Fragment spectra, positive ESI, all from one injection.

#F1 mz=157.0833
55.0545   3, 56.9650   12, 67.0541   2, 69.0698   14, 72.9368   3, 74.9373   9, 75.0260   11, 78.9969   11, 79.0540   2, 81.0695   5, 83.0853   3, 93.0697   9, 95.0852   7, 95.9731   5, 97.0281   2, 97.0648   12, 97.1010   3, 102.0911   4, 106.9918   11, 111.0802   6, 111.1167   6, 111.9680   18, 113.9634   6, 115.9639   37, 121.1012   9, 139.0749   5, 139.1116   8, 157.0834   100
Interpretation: Tentative composition C6H14NaO3+. This scan alone may not settle the call. Elutes at 449 s.

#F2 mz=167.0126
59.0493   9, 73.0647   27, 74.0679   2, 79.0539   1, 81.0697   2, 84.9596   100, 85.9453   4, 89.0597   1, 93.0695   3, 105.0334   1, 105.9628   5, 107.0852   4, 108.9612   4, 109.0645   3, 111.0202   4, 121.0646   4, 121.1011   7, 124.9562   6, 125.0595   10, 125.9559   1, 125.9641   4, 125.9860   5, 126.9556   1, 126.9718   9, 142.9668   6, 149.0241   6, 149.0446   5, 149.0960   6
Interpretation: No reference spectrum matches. Formula: undetermined. Small ions: 59.0493 C3H7O+. Elutes at 437 s.

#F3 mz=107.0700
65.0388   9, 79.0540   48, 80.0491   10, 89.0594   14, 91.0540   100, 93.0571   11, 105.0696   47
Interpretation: Composition C4H11O3+; not identified further. Some main peaks are unassigned, so the spectrum may be mixed. Elutes at 485 s.

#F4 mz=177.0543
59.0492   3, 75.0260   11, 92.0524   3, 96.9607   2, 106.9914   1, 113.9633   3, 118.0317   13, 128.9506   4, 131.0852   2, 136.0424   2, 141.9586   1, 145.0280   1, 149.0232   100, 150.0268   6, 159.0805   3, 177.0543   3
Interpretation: [M+H-H2O]+ of C10H10O4; probably Monoethyl phthalate, CCOC(=O)c1ccccc1C(=O)O or a near isomer. Elutes at 477 s.
Ranked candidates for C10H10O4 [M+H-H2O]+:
Monoethyl phthalate, CCOC(=O)c1ccccc1C(=O)O, p=0.19
something else, p=0.81
Peak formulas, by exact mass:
177.0543: C10H9O3+ precursor
149.0232: C8H5O3+

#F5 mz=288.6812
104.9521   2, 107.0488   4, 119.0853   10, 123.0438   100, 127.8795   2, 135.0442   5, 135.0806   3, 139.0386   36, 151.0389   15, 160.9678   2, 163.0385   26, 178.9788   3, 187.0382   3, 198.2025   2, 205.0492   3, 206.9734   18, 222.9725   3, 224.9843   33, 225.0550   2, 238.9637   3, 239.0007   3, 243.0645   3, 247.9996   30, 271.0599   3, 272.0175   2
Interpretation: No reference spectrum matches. Formula: undetermined. Elutes at 493 s.

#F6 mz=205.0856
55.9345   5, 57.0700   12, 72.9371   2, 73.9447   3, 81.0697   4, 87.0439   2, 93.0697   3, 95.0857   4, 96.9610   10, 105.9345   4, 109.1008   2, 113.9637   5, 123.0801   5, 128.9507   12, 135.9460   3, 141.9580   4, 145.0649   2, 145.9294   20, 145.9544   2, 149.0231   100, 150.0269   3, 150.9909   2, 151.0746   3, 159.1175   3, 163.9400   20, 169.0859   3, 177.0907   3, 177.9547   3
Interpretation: [M+H-H2O]+ of C12H14O4; best candidate, uncertain: Monobutyl phthalate, CCCCOC(=O)c1ccccc1C(=O)O. Likely class: Benzene and substituted derivatives. Elutes at 440 s.
Ranked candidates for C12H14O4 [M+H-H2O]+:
Monobutyl phthalate, CCCCOC(=O)c1ccccc1C(=O)O, p=0.59
something else, p=0.41
Peak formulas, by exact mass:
149.0231: C8H5O3+
123.0801: C8H11O+
57.0700: C4H9+

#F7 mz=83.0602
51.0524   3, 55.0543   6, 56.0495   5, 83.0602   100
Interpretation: Composition C4H7N2+; not identified further. This scan alone may not settle the call. Elutes at 490 s.

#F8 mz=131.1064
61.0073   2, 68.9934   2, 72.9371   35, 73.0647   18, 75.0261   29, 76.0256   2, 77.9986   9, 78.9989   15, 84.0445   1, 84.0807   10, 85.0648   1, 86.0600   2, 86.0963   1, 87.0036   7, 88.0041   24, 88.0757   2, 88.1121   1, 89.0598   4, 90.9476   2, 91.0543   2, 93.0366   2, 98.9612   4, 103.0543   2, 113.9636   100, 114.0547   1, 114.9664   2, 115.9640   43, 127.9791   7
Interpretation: C7H15O2+; most likely C7H14O2 as [M+H]+. No structure assigned. Some main peaks are unassigned, so the spectrum may be mixed. Elutes at 483 s.

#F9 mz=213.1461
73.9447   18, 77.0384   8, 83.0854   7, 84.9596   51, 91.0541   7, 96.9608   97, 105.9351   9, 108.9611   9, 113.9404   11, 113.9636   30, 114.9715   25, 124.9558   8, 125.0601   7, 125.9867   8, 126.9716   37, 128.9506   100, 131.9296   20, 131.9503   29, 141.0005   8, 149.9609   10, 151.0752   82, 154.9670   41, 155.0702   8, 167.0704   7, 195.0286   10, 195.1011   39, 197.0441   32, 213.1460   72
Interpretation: Tentative composition C10H22NaO3+. Another ion of the same compound would help confirm this. Some main peaks are unassigned, so the spectrum may be mixed. Elutes at 440 s.

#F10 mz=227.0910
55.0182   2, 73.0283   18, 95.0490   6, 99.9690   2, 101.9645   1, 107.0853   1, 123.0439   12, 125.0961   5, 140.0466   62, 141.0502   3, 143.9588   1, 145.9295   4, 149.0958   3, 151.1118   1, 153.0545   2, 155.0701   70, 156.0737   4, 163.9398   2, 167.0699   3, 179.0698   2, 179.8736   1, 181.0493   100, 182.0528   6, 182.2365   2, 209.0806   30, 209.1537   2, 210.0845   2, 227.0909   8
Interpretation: Likely COc1cc(C(=O)CCO)cc(OC)c1O (C11H14O5, [M+H]+). Elutes at 447 s.
Ranked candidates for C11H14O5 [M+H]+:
COc1cc(C(=O)CCO)cc(OC)c1O, p=0.73
something else, p=0.27
Peak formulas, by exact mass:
227.0909: C11H15O5+ precursor
209.0806: C11H13O4+
181.0493: C9H9O4+
155.0701: C8H11O3+ from *c1cc(OC)c(O)c(OC)c1
140.0466: C7H8O3+•
125.0961: C8H13O+
123.0439: C7H7O2+
95.0490: C6H7O+
73.0283: C3H5O2+

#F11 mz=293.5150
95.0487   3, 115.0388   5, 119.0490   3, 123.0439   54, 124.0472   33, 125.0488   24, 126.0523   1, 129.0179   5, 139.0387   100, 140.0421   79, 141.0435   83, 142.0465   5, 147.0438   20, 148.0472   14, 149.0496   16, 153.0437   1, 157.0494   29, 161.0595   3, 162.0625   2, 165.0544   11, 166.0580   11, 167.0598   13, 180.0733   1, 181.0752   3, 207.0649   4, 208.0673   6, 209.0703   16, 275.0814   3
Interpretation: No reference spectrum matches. Formula: undetermined. Elutes at 468 s.

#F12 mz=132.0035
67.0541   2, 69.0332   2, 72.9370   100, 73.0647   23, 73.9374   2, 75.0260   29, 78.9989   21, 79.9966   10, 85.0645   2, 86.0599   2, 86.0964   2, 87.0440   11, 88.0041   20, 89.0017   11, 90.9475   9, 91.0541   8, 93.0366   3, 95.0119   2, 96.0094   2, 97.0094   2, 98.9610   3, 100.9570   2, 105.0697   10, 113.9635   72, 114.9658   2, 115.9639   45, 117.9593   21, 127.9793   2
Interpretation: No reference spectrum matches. Formula: undetermined. Elutes at 447 s.

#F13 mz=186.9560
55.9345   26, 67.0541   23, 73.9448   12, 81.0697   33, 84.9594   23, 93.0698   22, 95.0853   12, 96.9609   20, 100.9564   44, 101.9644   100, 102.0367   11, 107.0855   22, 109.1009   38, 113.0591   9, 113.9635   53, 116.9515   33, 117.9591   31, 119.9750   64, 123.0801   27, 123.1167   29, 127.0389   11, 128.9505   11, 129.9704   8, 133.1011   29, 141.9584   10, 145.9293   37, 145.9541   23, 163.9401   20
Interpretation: Likely inorganic or metal-containing ion. Elutes at 439 s.

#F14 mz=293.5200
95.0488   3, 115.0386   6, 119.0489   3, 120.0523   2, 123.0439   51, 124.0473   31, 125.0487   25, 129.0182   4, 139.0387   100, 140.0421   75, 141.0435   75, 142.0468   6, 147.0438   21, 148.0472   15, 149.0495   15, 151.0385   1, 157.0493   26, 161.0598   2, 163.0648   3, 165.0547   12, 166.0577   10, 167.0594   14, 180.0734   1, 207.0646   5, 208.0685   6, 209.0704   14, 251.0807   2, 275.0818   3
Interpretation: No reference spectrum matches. Formula: undetermined. Elutes at 493 s.

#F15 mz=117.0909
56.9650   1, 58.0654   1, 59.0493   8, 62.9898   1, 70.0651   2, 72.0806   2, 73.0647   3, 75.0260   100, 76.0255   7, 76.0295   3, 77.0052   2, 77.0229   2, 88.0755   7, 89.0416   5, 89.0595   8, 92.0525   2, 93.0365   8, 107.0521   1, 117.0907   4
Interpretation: Composition C6H13O2+; not identified further. This scan alone may not settle the call. Some main peaks are unassigned, so the spectrum may be mixed. Elutes at 439 s.

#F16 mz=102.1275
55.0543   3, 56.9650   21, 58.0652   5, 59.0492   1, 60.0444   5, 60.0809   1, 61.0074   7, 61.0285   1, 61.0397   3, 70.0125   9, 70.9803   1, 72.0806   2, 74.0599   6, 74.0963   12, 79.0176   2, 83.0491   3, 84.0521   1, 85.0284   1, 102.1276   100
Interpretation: Composition C6H16N+; not identified further. Elutes at 474 s.

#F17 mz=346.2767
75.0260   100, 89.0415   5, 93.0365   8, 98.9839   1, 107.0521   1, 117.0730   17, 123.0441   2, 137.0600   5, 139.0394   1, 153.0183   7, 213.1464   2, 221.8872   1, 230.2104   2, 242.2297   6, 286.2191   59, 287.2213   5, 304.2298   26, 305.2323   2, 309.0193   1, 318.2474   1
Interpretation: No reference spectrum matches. Formula candidates: C19H40NO2S+ (score 0.64, explains 71%). Top candidate: [M+H]+ of C19H39NO2S. Assuming C19H40NO2S+: peaks explained: 304.2298 C16H34NO2S+, 286.2191 C16H32NOS+, 117.0730 C6H13S+, 93.0365 C3H9OS+, 89.0415 C4H9S+, 75.0260 C3H7S+. Mass differences fit C3H6 to 304.2298. Elutes at 444 s.

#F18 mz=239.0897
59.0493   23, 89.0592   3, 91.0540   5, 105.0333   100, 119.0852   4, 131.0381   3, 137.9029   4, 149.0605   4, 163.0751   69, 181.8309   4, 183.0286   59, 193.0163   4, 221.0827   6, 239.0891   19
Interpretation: Tentative composition C12H15O5+. This scan alone may not settle the call. Elutes at 447 s.
Peak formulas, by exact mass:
239.0891: C12H15O5+ precursor
183.0286: C8H7O5+
163.0751: C10H11O2+
105.0333: C7H5O+
91.0540: C7H7+
59.0493: C3H7O+

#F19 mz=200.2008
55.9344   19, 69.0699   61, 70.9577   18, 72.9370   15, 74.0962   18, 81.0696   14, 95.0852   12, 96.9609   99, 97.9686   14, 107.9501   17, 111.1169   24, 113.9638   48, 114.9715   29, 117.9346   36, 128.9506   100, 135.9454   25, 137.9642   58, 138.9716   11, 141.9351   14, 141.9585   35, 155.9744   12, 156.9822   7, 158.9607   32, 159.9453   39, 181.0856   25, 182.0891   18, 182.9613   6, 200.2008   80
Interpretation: Tentative composition C12H26NO+. This spectrum alone may not be enough to confirm it. Some main peaks are unassigned, so the spectrum may be mixed. Elutes at 445 s.

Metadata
The study covers: Aspergillaceae sp., Meruliaceae sp.
Instrument: Q Exactive Plus
Sample metadata: material: unwetted wood shavings; extract: 50/50 methanol/water
Title: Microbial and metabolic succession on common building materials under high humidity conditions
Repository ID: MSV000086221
